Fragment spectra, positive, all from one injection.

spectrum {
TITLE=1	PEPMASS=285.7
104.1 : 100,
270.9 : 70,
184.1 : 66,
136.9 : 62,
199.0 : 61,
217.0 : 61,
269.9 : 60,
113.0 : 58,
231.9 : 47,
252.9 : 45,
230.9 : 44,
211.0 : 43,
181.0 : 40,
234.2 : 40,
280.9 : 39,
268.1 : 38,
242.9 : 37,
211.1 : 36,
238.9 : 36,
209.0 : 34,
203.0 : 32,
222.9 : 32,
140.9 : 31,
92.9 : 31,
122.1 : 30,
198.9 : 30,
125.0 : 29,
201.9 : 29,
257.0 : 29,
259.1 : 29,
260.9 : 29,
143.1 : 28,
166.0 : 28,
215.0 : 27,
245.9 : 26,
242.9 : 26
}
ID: Reads as inorganic or metal-containing ion. Confidence 0.65. It comes off at 6.3 min.

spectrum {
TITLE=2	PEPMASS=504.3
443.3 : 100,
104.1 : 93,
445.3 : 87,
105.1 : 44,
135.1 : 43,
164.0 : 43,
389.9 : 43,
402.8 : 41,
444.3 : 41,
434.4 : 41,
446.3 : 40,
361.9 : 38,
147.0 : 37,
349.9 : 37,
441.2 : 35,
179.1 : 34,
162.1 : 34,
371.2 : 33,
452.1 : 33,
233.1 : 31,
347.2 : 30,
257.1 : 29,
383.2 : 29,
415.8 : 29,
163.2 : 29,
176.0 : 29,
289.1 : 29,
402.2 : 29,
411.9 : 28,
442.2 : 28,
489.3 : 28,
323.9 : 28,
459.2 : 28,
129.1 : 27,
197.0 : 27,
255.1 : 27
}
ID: Ion formula probably C26H51NO6P+. Another ion of the same compound would help confirm this. It comes off at 6.5 min.

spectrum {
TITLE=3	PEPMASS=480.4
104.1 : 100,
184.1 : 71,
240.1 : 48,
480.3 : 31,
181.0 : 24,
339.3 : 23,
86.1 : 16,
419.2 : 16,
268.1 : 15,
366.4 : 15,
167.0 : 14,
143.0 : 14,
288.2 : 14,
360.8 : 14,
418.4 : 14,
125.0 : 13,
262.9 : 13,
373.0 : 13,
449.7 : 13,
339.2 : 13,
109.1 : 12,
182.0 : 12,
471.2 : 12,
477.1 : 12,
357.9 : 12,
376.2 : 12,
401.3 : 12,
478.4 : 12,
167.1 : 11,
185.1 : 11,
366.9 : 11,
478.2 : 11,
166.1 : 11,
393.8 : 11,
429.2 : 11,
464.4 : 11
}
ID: Ion formula probably C24H51NO6P+. A better scan would help confirm this. It comes off at 6.5 min.

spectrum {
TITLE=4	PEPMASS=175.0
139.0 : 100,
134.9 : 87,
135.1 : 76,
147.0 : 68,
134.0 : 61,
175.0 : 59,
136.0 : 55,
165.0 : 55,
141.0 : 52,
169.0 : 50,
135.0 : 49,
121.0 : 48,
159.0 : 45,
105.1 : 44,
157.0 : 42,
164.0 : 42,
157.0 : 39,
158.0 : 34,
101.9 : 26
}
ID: Reads as inorganic or metal-containing ion. Confidence 0.65. It comes off at 6.5 min.

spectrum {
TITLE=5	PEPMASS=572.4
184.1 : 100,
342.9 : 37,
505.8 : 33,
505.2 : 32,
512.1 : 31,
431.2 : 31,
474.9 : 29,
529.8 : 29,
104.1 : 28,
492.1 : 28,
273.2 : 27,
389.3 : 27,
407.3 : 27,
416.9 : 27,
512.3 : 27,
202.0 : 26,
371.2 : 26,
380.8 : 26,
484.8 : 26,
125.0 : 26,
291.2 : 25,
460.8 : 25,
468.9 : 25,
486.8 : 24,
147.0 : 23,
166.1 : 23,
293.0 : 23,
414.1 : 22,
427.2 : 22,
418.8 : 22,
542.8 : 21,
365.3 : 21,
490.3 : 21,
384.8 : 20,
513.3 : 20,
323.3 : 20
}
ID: Ion formula probably C30H55NO7P+. A better scan would help confirm this. It comes off at 6.5 min.

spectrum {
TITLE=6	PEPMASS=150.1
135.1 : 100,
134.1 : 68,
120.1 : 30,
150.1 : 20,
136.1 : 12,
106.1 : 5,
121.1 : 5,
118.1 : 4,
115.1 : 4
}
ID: Ion formula probably C10H16N+. A better scan would help confirm this. Confidence 0.83. It comes off at 6.6 min.

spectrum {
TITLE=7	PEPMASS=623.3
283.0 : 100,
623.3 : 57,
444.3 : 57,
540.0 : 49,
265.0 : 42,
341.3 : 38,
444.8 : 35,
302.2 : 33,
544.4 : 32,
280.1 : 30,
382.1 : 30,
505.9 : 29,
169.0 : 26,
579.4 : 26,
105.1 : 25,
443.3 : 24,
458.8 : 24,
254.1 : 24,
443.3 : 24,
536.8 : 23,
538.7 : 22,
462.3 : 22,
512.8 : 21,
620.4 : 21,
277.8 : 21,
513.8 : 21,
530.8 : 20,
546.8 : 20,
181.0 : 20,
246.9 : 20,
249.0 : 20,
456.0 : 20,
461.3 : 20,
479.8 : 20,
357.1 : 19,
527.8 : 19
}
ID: Ion formula probably C27H53NaO12P+. Another ion of the same compound would help confirm this. It comes off at 6.7 min.

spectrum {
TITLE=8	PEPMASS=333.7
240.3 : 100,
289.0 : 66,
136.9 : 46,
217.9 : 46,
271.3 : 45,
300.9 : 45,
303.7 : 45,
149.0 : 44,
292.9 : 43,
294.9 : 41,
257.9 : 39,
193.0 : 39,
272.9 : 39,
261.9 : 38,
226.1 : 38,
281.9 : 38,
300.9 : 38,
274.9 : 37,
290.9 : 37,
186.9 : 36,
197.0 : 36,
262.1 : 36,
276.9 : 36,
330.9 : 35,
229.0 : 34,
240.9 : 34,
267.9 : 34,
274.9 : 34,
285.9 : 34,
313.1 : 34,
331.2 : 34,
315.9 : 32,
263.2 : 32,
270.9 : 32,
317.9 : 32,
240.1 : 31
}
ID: Reads as inorganic or metal-containing ion. Confidence 0.65. It comes off at 6.7 min.

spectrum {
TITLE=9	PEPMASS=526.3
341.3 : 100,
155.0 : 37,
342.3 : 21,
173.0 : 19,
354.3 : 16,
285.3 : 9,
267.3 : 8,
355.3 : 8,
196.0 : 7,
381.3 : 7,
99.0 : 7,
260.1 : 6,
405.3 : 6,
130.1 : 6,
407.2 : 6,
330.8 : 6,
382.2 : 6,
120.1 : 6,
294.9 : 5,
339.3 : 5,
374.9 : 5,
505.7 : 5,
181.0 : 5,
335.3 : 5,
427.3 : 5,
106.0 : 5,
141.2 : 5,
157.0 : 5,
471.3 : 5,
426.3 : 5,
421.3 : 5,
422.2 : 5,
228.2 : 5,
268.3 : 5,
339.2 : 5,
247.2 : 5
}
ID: Ion formula probably C24H49NO9P+. Confidence 0.75. It comes off at 6.7 min.

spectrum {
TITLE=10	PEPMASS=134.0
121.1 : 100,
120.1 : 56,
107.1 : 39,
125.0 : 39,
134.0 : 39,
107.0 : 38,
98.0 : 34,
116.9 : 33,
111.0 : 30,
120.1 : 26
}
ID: Reads as inorganic or metal-containing ion. A better scan would help confirm this. Confidence 0.51. It comes off at 7.0 min.

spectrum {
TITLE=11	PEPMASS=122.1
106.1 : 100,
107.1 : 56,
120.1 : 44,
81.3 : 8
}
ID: Ion formula probably C8H12N+. A better scan would help confirm this. It comes off at 7.5 min.

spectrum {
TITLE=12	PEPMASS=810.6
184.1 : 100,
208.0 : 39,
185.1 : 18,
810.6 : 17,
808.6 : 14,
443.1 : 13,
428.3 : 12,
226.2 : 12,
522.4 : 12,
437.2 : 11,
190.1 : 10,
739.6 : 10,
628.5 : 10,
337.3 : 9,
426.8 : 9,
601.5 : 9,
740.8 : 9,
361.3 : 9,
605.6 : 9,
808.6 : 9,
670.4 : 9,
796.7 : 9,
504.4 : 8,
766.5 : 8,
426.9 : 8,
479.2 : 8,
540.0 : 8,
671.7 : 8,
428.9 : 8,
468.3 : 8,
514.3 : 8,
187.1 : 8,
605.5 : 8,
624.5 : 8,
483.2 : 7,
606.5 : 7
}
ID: Probably PC 38:4, C46H84NO8P, as [M+H]+. Confidence 0.75. It comes off at 7.6 min.

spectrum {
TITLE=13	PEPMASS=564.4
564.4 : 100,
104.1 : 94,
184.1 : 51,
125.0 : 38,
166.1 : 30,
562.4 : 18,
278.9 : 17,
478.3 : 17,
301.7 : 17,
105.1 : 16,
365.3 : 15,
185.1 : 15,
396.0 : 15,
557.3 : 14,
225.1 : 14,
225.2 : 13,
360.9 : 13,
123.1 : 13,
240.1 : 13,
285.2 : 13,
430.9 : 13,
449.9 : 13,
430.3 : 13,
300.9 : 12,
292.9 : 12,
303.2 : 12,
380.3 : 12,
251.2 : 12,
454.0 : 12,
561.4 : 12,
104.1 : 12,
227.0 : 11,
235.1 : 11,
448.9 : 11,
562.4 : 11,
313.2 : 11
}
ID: Ion formula probably C30H63NO6P+. A better scan would help confirm this. It comes off at 8.0 min.

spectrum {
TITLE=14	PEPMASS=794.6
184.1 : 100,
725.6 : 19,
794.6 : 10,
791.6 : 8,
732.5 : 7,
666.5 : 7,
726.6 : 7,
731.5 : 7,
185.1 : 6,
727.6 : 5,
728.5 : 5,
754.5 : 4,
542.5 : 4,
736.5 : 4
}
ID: Ion C46H85NO7P+, likely [M+H]+ of C46H84NO7P; structure open. Likely class: Glycerophospholipids. Confidence 0.75. It comes off at 8.6 min.

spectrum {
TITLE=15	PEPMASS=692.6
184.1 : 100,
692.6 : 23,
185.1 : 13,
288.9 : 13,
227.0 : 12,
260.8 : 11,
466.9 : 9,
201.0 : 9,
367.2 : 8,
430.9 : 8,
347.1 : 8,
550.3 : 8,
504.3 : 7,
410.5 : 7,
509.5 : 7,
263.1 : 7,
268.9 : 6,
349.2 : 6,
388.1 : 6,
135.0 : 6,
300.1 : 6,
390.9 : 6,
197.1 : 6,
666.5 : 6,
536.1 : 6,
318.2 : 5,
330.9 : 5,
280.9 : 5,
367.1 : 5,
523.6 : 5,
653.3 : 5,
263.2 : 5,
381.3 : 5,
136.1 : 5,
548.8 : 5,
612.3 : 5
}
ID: Ion C38H79NO7P+, likely [M+H]+ of C38H78NO7P; structure open. A better scan would help confirm this. Confidence 0.72. It comes off at 8.7 min.

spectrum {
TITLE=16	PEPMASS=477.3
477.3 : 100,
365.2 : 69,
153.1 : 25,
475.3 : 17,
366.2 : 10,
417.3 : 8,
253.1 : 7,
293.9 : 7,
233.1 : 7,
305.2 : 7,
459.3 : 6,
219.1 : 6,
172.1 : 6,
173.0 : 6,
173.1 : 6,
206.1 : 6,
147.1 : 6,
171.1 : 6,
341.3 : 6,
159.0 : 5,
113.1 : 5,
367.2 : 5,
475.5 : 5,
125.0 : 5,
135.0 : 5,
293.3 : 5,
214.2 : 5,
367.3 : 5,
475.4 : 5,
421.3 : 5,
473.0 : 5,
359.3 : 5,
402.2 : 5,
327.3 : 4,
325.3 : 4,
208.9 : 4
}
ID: Ion formula probably C26H46NaO6+. A better scan would help confirm this. It comes off at 8.9 min.

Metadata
Species: Homo sapiens
MS platform: maXis
Preparation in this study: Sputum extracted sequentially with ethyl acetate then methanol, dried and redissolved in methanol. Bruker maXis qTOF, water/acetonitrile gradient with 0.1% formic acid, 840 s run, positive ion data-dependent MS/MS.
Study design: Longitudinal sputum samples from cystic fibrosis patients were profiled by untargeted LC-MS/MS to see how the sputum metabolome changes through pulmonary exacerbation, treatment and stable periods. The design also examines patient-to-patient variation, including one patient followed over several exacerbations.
Run details: clinical group: cystic fibrosis; method: Bruker maXis qTOF, positive mode, LC-MS/MS; extract: ethyl acetate then methanol; material: sputum
Dataset: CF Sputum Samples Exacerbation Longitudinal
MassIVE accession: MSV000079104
